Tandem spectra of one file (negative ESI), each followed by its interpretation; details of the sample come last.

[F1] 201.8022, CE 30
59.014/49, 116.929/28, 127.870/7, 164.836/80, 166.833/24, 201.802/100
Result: Reads as inorganic or metal-containing ion. Confidence 0.80. RT = 4.5 min

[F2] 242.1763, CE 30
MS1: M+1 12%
67.034/4, 116.927/5, 134.895/26, 137.176/4, 181.161/11 = C12H21O- (loss of CH3NO2), 206.826/22, 207.826/4, 225.149/47 = C13H21O3- (loss of NH3), 242.176/100 = C13H24NO3- (precursor)
Result: Best ion formula, uncertain: C13H24NO3-. Confidence 0.83. RT = 4.5 min.
Chance of each structure for C13H25NO3 [M-H]-: Val-C8:0, CCCCCCCC(=O)NC(C(=O)O)C(C)C: 0.14; 2-amino-4-oxotridecanoic acid, CCCCCCCCCC(=O)CC(N)C(=O)O: 0.06; 2-amino-8-oxotridecanoic acid, CCCCCC(=O)CCCCCC(N)C(=O)O: 0.05; other: 0.75

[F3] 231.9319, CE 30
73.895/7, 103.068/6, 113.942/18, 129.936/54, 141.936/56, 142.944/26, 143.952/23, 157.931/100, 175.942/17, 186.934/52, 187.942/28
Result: Reads as inorganic or metal-containing ion. Confidence 0.80. RT = 4.5 min

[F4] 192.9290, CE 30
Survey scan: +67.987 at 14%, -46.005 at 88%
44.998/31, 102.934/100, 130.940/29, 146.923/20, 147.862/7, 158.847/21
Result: Reads as inorganic or metal-containing ion. Confidence 0.80. RT = 4.5 min

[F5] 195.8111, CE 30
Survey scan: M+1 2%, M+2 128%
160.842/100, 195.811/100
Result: Reads as inorganic or metal-containing ion. A better scan would help confirm this. Confidence 0.75. RT = 4.5 min

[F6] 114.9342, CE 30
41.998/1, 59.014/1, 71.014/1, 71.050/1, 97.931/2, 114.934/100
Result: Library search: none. Formula: undetermined. RT = 4.5 min

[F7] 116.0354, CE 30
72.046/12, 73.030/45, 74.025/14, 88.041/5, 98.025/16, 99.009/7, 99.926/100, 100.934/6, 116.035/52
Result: C4H6NO3-; most likely C4H7NO3 as [M-H]-. No structure assigned. The spectrum may be mixed. RT = 4.5 min

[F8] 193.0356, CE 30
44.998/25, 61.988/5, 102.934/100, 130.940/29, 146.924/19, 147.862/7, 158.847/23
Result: Best ion formula, uncertain: C6H9O7-. The call may need more than this one scan. Much of the strong signal is not assigned to this ion. The spectrum may be mixed. RT = 4.5 min

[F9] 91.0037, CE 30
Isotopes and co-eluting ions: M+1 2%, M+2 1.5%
44.998/100 = CHO2- (loss of CH2O2)
Result: Composition C2H3O4-; not identified further. A better scan would help confirm this. Confidence 0.94. RT = 4.5 min

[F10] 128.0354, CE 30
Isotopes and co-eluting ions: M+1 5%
41.999/5 = CNO- (loss of C4H6O2), 44.998/1 = CHO2- (loss of C4H5NO), 46.981/1, 84.939/11, 85.004/1, 85.030/9 = C4H5O2- (loss of HNCO), 101.024/2 = C4H5O3- (loss of HCN), 128.035/100 = C5H6NO3- (precursor)
Result: Composition C5H6NO3-; not identified further. Confidence 0.98. RT = 4.5 min

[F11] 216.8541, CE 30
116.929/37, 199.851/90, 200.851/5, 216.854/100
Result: Reads as inorganic or metal-containing ion. Confidence 0.80. RT = 4.6 min

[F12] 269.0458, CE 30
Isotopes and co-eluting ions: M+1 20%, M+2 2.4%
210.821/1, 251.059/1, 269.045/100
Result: Best ion formula, uncertain: C15H9O5-. A better scan would help confirm this. RT = 4.6 min

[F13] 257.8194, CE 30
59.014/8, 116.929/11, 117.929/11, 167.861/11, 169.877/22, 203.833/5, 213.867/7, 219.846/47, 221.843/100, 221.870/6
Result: Reads as inorganic or metal-containing ion. Confidence 0.80. RT = 4.6 min

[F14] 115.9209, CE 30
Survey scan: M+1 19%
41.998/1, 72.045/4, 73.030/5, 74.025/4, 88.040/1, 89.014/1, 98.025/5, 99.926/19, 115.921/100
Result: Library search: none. Formula: undetermined. RT = 4.6 min

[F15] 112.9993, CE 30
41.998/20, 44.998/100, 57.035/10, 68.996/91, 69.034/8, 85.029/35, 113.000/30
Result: C3HN2O3-; most likely C3H2N2O3 as [M-H]-. No structure assigned. The spectrum may be mixed. RT = 4.6 min

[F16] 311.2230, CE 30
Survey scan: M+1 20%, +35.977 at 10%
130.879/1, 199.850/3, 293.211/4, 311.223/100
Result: C18H31O4-; most likely C18H32O4 as [M-H]-. No structure assigned. RT = 4.6 min

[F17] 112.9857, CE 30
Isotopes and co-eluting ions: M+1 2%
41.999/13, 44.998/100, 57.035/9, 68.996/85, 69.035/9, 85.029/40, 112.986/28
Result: Composition C2F3O2-; not identified further. RT = 4.6 min

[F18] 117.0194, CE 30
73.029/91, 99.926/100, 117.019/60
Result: Composition C4H5O4-; not identified further. The spectrum may be mixed. RT = 4.6 min

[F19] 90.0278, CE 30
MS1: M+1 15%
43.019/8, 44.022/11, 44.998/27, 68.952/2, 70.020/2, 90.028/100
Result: Composition C3H5O3-; not identified further. The selected precursor is its M+1 isotope peak. Confidence 0.98. RT = 4.6 min

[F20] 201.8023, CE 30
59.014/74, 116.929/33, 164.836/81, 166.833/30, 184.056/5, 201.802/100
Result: Reads as inorganic or metal-containing ion. Confidence 0.80. The spectrum may be mixed. RT = 4.6 min

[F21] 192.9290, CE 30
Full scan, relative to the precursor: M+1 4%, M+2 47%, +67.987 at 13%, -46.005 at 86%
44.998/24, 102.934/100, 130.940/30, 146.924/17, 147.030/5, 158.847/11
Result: Reads as inorganic or metal-containing ion. Confidence 0.80. RT = 4.6 min

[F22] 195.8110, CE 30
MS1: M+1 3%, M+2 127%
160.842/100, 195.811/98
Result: Reads as inorganic or metal-containing ion. Confidence 0.65. RT = 4.6 min

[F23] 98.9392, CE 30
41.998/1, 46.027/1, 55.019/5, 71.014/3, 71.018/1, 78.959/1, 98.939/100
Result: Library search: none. Formula: undetermined. RT = 4.6 min

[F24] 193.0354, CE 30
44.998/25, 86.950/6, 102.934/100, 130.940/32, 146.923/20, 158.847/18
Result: Best ion formula, uncertain: C6H9O7-. The call may need more than this one scan. Much of the strong signal is not assigned to this ion. The spectrum may be mixed. RT = 4.6 min

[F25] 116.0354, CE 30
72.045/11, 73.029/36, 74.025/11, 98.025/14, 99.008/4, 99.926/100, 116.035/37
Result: C4H6NO3-; most likely C4H7NO3 as [M-H]-. No structure assigned. The spectrum may be mixed. RT = 4.6 min

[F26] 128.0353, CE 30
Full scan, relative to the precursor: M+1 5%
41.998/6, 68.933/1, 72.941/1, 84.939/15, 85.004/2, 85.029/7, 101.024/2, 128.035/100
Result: Composition C5H6NO3-; not identified further. RT = 4.6 min

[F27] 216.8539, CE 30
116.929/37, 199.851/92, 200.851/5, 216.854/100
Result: Reads as inorganic or metal-containing ion. Confidence 0.80. RT = 4.6 min

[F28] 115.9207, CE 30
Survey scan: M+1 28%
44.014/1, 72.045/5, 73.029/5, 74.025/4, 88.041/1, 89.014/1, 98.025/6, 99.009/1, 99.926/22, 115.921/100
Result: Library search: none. Formula: undetermined. RT = 4.6 min

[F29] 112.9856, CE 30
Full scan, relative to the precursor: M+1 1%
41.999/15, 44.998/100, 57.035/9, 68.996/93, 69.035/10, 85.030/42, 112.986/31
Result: Composition C2F3O2-; not identified further. RT = 4.6 min

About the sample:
Source: Lacticaseibacillus casei
MS platform: Thermo Orbitrap Exploris 120
Genotype: evolved strain
Treatment: hydrogen peroxide oxidative stress
Medium: MRS
Method: negative ion mode, reversed phase
Material: bacterial cells
Time: 2 hours
Dose: 1.5 mM
Project: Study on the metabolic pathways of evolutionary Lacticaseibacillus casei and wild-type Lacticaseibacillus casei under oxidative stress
